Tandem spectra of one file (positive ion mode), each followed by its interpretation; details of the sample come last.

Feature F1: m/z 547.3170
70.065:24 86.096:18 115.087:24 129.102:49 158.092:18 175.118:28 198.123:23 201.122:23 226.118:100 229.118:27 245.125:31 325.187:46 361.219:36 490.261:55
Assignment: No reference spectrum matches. No formula scored well. Fragments with one fitting formula: 115.087 C5H11N2O+, 86.096 C5H12N+, 70.065 C4H8N+. Possible markers: 86.096 (leucine or isoleucine immonium), 70.065 (proline immonium). RT 199 s.

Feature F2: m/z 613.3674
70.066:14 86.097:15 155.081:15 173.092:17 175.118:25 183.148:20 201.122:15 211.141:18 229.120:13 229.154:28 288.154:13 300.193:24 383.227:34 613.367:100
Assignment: Likely formula C27H48N8O8 ([M+H]+, ion C27H49N8O8+). Likely class: Polypeptides. This scan alone may not settle the call. Estimated probability 0.88. RT 199 s.
Annotated peaks: m/z 70.066 C4H8N+ | m/z 86.097 C5H12N+ | m/z 155.081 C7H11N2O2+ | m/z 173.092 C7H13N2O3+ | m/z 175.118 C6H15N4O2+ | m/z 183.148 C10H19N2O+ | m/z 229.154 C11H21N2O3+ | m/z 383.227 C18H31N4O5+ | m/z 613.367 C27H49N8O8+ precursor

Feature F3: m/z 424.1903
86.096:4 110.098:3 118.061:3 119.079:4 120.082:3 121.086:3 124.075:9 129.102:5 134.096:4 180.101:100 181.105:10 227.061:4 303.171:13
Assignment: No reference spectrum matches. Ranked ion formulas (unconfirmed): C20H30N3O5S+ (score 0.14, explains 90%). RT 219 s.

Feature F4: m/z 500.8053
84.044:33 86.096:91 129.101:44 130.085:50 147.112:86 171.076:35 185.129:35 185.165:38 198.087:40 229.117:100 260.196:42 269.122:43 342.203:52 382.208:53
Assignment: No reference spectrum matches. No formula scored well. Fragments with one fitting formula: 86.096 C5H12N+, 84.044 C4H6NO+. Possible markers: 86.096 (leucine or isoleucine immonium), 84.044 (glutamate or glutamine fragment). RT 225 s.

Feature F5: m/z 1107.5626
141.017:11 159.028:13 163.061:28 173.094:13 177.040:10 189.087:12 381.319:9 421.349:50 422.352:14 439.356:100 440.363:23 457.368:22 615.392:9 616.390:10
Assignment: Tentatively Soyasaponin A2, CC1(C)CC2C3=CCC4C5(C)CCC(OC6OC(C(=O)O)C(O)C(O)C6OC6OC(CO)C(O)C(O)C6O)C(C)(CO)C5CCC4(C)C3(C)CCC2(C)C(OC2OCC(O)C(OC3OC(CO)C(O)C(O)C3O)C2O)C1O or a related isomer (C53H86O24, [M+H]+). Estimated probability 0.54. RT 242 s.
Annotated peaks: m/z 141.017 C6H5O4+ | m/z 159.028 C6H7O5+ | m/z 163.061 C6H11O5+ | m/z 173.094 C12H13O+ | m/z 177.040 C6H9O6+ | m/z 439.356 C30H47O2+ | m/z 457.368 C30H49O3+
Candidates for C53H86O24 [M+H]+, with the chance of each: Soyasaponin A2, CC1(C)CC2C3=CCC4C5(C)CCC(OC6OC(C(=O)O)C(O)C(O)C6OC6OC(CO)C(O)C(O)C6O)C(C)(CO)C5CCC4(C)C3(C)CCC2(C)C(OC2OCC(O)C(OC3OC(CO)C(O)C(O)C3O)C2O)C1O 54% | CC1(C)CC2C3=CCC4C5(C)CCC(OC6OC(C(=O)O)C(O)C(O)C6OC6OC(CO)C(O)C(O)C6O)C(C)(CO)C5CCC4(C)C3(C)CCC2(C)C(OC2OCC(O)C(O)C2OC2OC(CO)C(O)C(O)C2O)C1O 15% | CC1(C)CC2C3=CCC4C5(C)CCC(OC6OC(C(=O)O)C(O)C(O)C6OC6OC(CO)C(O)C(O)C6OC6OC(CO)C(O)C(O)C6O)C(C)(CO)C5CCC4(C)C3(C)CCC2(C)C(OC2OCC(O)C(O)C2O)C1O 10% | other 21%

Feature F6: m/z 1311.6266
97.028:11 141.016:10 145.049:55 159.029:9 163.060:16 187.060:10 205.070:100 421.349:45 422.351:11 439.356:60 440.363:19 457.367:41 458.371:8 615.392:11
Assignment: Likely formula C61H98O30 ([M+H]+, ion C61H99O30+). Likely class: Organooxygen compounds. Estimated probability 0.90. RT 243 s.
Annotated peaks: m/z 97.028 C5H5O2+ | m/z 145.049 C6H9O4+ | m/z 159.029 C6H7O5+ | m/z 163.060 C6H11O5+ | m/z 187.060 C8H11O5+ | m/z 205.070 C8H13O6+ | m/z 439.356 C30H47O2+ | m/z 457.367 C30H49O3+
Candidates for C61H98O30 [M+H]+, with the chance of each: CC(=O)OCC1OC(OC2C(O)COC(OC3C(O)C(C)(C)CC4C5=CCC6C7(C)CCC(OC8OC(C(=O)O)C(O)C(O)C8OC8OC(CO)C(O)C(O)C8OC8OC(CO)C(O)C(O)C8O)C(C)(CO)C7CCC6(C)C5(C)CCC43C)C2O)C(O)C(O)C1O (in silico) 9% | CC(=O)OC1C(OC2OCC(O)C(OC3OC(CO)C(O)C(O)C3O)C2O)C2(C)CCC3(C)C(=CCC4C5(C)CCC(OC6OC(C(=O)O)C(O)C(O)C6OC6OC(CO)C(O)C(O)C6OC6OC(CO)C(O)C(O)C6O)C(C)(CO)C5CCC43C)C2CC1(C)C 7% | other 84%

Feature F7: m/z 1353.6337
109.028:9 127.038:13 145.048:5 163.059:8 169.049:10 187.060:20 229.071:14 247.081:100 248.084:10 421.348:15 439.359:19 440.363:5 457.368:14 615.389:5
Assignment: Best ion formula, uncertain: C63H101O31+. Estimated probability 0.89. RT 258 s.
Annotated peaks: m/z 109.028 C6H5O2+ | m/z 127.038 C6H7O3+ | m/z 145.048 C6H9O4+ | m/z 163.059 C6H11O5+ | m/z 169.049 C8H9O4+ | m/z 187.060 C8H11O5+ | m/z 229.071 C10H13O6+ | m/z 247.081 C10H15O7+ | m/z 439.359 C30H47O2+ | m/z 457.368 C30H49O3+

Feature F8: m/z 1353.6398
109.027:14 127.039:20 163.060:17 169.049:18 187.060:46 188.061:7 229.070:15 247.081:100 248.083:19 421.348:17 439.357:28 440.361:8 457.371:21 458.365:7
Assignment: Best ion formula, uncertain: C63H101O31+. Estimated probability 0.89. RT 259 s.
Annotated peaks: m/z 109.027 C6H5O2+ | m/z 127.039 C6H7O3+ | m/z 163.060 C6H11O5+ | m/z 169.049 C8H9O4+ | m/z 187.060 C8H11O5+ | m/z 229.070 C10H13O6+ | m/z 247.081 C10H15O7+ | m/z 439.357 C30H47O2+

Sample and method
Species: Acinonyx jubatus
Mass spectrometer: maXis
Health: healthy
Material: feces
Title: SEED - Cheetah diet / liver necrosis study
